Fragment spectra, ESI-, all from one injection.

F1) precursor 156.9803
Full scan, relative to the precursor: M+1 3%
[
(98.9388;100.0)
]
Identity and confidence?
Reads as inorganic or metal-containing ion. Eluted at 323 s. CE 30.

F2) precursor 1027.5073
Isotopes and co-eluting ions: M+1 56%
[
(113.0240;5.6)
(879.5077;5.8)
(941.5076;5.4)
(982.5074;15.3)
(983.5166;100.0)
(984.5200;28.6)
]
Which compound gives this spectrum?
Ion C51H79O21-, likely [M-H]- of C51H80O21; structure open. Eluted at 324 s. CE 30.
Peak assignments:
113.0240 C5H5O3-
879.5077 C47H75O15-
941.5076 C48H77O18- loss of C3H2O3
983.5166 C50H79O19- loss of CO2
Ranked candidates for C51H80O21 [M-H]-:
3-(4'O-Malonyl)Rha(1-2)Gal(1-2)GluA-Soyasaponenol B( NMR), CC1OC(OC2C(OC3C(OC4CCC5(C)C(CCC6(C)C5CC=C5C7CC(C)(C)CC(O)C7(C)CCC56C)C4(C)CO)OC(C(=O)O)C(O)C3O)OC(CO)C(O)C2O)C(O)C(O)C1OC(=O)CC(=O)O, p=16%
CC1OC(OC2CCC3(C)C(CCC4(C)C3C=CC35OCC6(CCC(C)(C)CC63)C(O)CC45C)C2(C)CO)C(OC2OC(COC(=O)CC(=O)O)C(O)C(O)C2O)C(OC2OC(CO)C(O)C(O)C2O)C1O, p=6%
something else, p=78%

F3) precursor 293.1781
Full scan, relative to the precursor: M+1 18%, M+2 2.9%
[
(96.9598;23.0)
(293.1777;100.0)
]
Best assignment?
[M-H]- of C14H30O4S; a weak lead is Myristyl sulfate, CCCCCCCCCCCCCCOS(=O)(=O)O or something close to it. Likely class: Organic sulfuric acids and derivatives. Eluted at 325 s. CE 30.
Peak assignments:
96.9598 HO4S-
293.1777 C14H29O4S- (precursor)
Ranked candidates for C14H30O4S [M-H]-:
Myristyl sulfate, CCCCCCCCCCCCCCOS(=O)(=O)O, p=50%
sodium-tetradecyl-sulfate, CCCCC(CC)CCC(CC(C)C)OS(=O)(=O)O, p=11%
something else, p=39%

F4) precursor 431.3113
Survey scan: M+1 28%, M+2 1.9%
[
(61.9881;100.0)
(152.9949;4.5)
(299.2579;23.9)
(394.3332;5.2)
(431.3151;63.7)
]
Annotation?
Formula candidates: C22H43N2O6-, score 0.52. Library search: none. Eluted at 329 s. CE 30.

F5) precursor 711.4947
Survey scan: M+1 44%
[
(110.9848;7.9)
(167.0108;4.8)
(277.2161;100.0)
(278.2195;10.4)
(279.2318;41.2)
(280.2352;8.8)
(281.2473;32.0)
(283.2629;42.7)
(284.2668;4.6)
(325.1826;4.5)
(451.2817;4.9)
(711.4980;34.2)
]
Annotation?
Ion C40H72O8P-, likely [M-H]- of C40H73O8P; structure open. Eluted at 329 s. CE 30.
Peak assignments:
110.9848 CH4O4P-
167.0108 C4H8O5P-
277.2161 C18H29O2-
279.2318 C18H31O2-
281.2473 C18H33O2-
283.2629 C18H35O2-
451.2817 C22H44O7P-
711.4980 C40H72O8P- (precursor)
Ranked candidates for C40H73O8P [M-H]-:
CCC=CCC=CCC=CCCCCCCCC(=O)OC(COC(=O)CCCCCCCCCCCCCCCCC)COP(=O)(O)OC, p=30%
something else, p=70%

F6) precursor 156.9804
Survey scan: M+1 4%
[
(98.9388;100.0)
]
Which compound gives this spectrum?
Reads as inorganic or metal-containing ion. Eluted at 330 s. CE 30.

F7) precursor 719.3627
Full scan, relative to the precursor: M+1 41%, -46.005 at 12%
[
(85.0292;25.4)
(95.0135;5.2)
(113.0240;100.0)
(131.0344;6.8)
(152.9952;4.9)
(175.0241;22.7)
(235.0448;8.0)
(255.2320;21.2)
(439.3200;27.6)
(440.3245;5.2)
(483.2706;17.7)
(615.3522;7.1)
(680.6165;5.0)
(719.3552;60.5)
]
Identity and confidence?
Small ions: 131.0344 C5H7O4-, 113.0240 C5H5O3-, 95.0135 C5H3O2-, 85.0292 C4H5O2-. Formula candidates: C30H61N2O13P2-, score 0.09. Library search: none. Eluted at 331 s. CE 30.

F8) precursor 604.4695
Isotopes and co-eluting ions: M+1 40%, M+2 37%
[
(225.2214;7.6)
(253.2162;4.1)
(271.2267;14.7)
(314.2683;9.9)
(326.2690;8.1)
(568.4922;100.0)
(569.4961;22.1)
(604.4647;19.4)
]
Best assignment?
Tentatively the lipid Cer 34:1;O4 (C34H67NO5, [M+Cl]-). Eluted at 332 s. CE 30.
Peak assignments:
225.2214 C15H29O-
253.2162 C16H29O2-
271.2267 C16H31O3-
314.2683 C18H36NO3-
326.2690 C19H36NO3-
568.4922 C34H66NO5- loss of HCl
604.4647 C34H67ClNO5- (precursor)

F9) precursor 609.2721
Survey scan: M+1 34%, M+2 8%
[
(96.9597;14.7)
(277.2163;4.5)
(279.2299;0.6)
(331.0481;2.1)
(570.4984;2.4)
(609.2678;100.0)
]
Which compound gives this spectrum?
No formula scored well. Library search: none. Eluted at 333 s. CE 30.

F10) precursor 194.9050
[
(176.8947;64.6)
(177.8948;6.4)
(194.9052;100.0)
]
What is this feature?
Reads as inorganic or metal-containing ion. Eluted at 335 s. CE 30.

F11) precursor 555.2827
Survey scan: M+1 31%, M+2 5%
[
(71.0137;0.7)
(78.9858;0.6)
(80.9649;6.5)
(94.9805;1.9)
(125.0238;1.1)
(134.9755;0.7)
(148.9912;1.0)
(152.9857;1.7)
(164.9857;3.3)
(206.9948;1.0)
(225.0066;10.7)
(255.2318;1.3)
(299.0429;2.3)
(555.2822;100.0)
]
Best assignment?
Tentatively the lipid SQMG 16:0 (C25H48O11S, [M-H]-). Eluted at 335 s. CE 30.
Peak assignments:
71.0137 C3H3O2-
78.9858 CH3O2S-
80.9649 HO3S-
94.9805 CH3O3S-
125.0238 C6H5O3-
134.9755 C3H3O4S-
148.9912 C4H5O4S-
152.9857 C3H5O5S-
164.9857 C4H5O5S-
225.0066 C6H9O7S-
255.2318 C16H31O2-
299.0429 C9H15O9S-
555.2822 C25H47O11S- (precursor)

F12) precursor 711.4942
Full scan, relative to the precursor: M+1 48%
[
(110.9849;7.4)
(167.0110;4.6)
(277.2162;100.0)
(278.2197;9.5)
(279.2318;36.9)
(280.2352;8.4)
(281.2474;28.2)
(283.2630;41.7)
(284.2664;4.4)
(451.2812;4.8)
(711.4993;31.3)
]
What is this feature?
Ion C40H72O8P-, likely [M-H]- of C40H73O8P; structure open. Eluted at 336 s. CE 30.
Peak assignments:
110.9849 CH4O4P-
167.0110 C4H8O5P-
277.2162 C18H29O2-
279.2318 C18H31O2-
281.2474 C18H33O2-
283.2630 C18H35O2-
451.2812 C22H44O7P-
711.4993 C40H72O8P- (precursor)
Ranked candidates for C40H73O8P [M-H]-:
CCC=CCC=CCC=CCCCCCCCC(=O)OC(COC(=O)CCCCCCCCCCCCCCCCC)COP(=O)(O)OC, p=30%
something else, p=70%

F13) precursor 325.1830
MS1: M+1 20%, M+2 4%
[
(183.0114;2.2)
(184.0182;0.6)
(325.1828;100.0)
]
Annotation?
[M-H]- of C18H30O3S; a weak lead is 4-dodecan-4-ylbenzenesulfonic acid, CCCCCCCCC(CCC)c1ccc(S(=O)(=O)O)cc1 or something close to it. Likely class: Benzene and substituted derivatives. Eluted at 336 s. CE 30.
Peak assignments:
183.0114 C8H7O3S-
325.1828 C18H29O3S- (precursor)
Ranked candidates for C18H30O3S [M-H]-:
4-dodecan-2-ylbenzenesulfonic acid, CCCCCCCCCCC(C)c1ccc(S(=O)(=O)O)cc1, p=18%
4-dodecan-3-ylbenzenesulfonic acid, CCCCCCCCCC(CC)c1ccc(S(=O)(=O)O)cc1, p=12%
4-dodecan-4-ylbenzenesulfonic acid, CCCCCCCCC(CCC)c1ccc(S(=O)(=O)O)cc1, p=5%
4-dodecan-5-ylbenzenesulfonic acid, CCCCCCCC(CCCC)c1ccc(S(=O)(=O)O)cc1, p=3%
something else, p=62%

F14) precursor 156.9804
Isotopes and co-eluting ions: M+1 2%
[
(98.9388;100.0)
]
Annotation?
Reads as inorganic or metal-containing ion. Eluted at 337 s. CE 30.

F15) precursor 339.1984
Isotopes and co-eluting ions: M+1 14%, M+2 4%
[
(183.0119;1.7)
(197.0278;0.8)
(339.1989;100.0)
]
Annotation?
Ion C19H31O3S-, likely [M-H]- of C19H32O3S; structure open. This scan alone may not settle the call. Eluted at 337 s. CE 30.
Peak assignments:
183.0119 C8H7O3S-
197.0278 C9H9O3S-
339.1989 C19H31O3S- (precursor)

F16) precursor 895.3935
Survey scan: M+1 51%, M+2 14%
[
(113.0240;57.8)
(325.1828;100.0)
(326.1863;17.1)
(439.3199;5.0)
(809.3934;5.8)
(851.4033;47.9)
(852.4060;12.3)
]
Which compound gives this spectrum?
Ion C44H63O19-, likely [M-H]- of C44H64O19; structure open. Eluted at 337 s. CE 30.

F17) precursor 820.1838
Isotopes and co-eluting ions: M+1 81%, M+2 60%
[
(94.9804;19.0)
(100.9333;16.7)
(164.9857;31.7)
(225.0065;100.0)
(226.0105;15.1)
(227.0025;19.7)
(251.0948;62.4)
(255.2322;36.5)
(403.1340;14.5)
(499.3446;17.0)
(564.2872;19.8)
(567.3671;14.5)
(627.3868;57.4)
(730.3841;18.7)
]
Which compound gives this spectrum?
No formula scored well. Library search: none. Eluted at 339 s. CE 30.

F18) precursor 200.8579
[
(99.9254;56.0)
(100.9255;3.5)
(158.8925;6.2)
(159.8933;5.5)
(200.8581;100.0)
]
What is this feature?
Reads as inorganic or metal-containing ion. Eluted at 341 s. CE 30.

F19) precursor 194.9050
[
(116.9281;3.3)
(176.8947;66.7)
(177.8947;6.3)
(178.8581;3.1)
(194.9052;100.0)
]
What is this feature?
Reads as inorganic or metal-containing ion. Eluted at 341 s. CE 30.

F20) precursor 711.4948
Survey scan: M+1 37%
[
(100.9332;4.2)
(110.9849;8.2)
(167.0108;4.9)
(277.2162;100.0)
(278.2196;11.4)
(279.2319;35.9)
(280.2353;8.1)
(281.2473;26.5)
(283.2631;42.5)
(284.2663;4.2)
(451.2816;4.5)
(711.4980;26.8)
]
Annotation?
Ion C40H72O8P-, likely [M-H]- of C40H73O8P; structure open. Eluted at 342 s. CE 30.
Peak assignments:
110.9849 CH4O4P-
167.0108 C4H8O5P-
277.2162 C18H29O2-
279.2319 C18H31O2-
281.2473 C18H33O2-
283.2631 C18H35O2-
451.2816 C22H44O7P-
711.4980 C40H72O8P- (precursor)
Ranked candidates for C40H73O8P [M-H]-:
CCC=CCC=CCC=CCCCCCCCC(=O)OC(COC(=O)CCCCCCCCCCCCCCCCC)COP(=O)(O)OC, p=30%
something else, p=70%

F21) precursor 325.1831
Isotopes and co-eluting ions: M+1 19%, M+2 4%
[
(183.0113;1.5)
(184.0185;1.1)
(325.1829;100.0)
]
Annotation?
[M-H]- of C18H30O3S; a weak lead is 4-dodecan-2-ylbenzenesulfonic acid, CCCCCCCCCCC(C)c1ccc(S(=O)(=O)O)cc1 or something close to it. Eluted at 343 s. CE 30.
Peak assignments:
183.0113 C8H7O3S-
184.0185 C8H8O3S-•
325.1829 C18H29O3S- (precursor)
Ranked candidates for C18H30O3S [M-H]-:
4-dodecan-2-ylbenzenesulfonic acid, CCCCCCCCCCC(C)c1ccc(S(=O)(=O)O)cc1, p=38%
4-dodecan-3-ylbenzenesulfonic acid, CCCCCCCCCC(CC)c1ccc(S(=O)(=O)O)cc1, p=10%
something else, p=52%

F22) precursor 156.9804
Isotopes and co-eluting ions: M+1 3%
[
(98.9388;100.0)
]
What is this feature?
Reads as inorganic or metal-containing ion. Eluted at 343 s. CE 30.

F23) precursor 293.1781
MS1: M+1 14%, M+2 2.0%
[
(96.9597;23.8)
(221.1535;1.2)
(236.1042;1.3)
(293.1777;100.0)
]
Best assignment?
[M-H]- of C14H30O4S; a weak lead is Myristyl sulfate, CCCCCCCCCCCCCCOS(=O)(=O)O or something close to it. Eluted at 344 s. CE 30.
Peak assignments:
96.9597 HO4S-
221.1535 C14H21O2- loss of H8O2S
293.1777 C14H29O4S- (precursor)
Ranked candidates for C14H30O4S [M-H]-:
Myristyl sulfate, CCCCCCCCCCCCCCOS(=O)(=O)O, p=50%
sodium-tetradecyl-sulfate, CCCCC(CC)CCC(CC(C)C)OS(=O)(=O)O, p=11%
something else, p=39%

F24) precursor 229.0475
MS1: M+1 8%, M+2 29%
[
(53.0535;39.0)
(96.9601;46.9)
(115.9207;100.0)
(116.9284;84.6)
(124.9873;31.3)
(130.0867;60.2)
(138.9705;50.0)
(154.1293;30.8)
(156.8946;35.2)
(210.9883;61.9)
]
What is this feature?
Reads as inorganic or metal-containing ion. Eluted at 345 s. CE 30.

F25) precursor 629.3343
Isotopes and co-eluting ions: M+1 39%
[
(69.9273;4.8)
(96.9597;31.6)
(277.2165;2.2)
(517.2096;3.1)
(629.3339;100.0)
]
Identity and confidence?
Formula candidates: C32H53O10S-, score 0.30. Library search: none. Eluted at 345 s. CE 30.

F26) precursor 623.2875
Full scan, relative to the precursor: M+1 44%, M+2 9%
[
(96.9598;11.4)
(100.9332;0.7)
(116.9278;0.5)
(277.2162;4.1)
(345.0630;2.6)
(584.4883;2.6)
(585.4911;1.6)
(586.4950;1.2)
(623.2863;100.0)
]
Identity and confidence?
Formula candidates: C32H47O10S-, score 0.74. The first would be C32H48O10S as [M-H]-. Assuming C32H47O10S-: main product ions: 345.0630 C14H17O8S-, 277.2162 C18H29O2-, 96.9598 HO4S-. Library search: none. Eluted at 345 s. CE 30.

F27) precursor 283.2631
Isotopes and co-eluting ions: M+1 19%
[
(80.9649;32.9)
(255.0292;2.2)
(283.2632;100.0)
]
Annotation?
The ion is C18H35O2-. May be an in-source fragment. Eluted at 345 s. CE 30.

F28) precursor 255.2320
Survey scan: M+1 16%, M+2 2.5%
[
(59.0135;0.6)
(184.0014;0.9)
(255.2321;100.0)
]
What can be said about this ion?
The ion is C16H31O2-. This scan alone may not settle the call. Eluted at 346 s. CE 30.

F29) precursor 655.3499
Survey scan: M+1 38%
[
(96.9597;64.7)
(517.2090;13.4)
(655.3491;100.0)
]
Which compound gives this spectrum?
Formula candidates: C34H55O10S-, score 0.32. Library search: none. Eluted at 347 s. CE 30.

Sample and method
Species: Medicago sativa (alfalfa silage)
Acquired on: Thermo Orbitrap Exploris 120
Sample: material: alfalfa silage; treatment: Lactiplantibacillus plantarum BX62 inoculation; method: negative mode; factor: BX62 inoculation; chromatography: Reversed phase; Phenomenex Kinetex HILIC (50 x 2.1 mm, 2.6 μm); sample source: BX62 Silage
Project: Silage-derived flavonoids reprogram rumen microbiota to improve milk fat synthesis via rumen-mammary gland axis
